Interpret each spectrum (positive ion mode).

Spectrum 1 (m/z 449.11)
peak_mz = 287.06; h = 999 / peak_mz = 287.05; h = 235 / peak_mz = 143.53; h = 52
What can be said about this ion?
Best ion formula, uncertain: C21H21O11+. The call may need more than this one scan. tR 1621 s. CE 35.

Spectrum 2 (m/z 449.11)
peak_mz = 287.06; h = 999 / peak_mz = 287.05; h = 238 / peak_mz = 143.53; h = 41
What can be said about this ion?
Best ion formula, uncertain: C21H21O11+. The call may need more than this one scan. tR 1623 s. CE 35.

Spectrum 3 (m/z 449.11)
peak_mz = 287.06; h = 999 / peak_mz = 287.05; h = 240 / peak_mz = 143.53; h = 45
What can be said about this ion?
Best ion formula, uncertain: C21H21O11+. The call may need more than this one scan. tR 1628 s. CE 35.

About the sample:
Species named by the depositors: Lotus japonicus
Mass spectrometer: LTQ-FT (Thermo Fisher Scientific)
This injection: ecotype: B-129; organism: Lotus japonicus; tissue: stem
Dataset: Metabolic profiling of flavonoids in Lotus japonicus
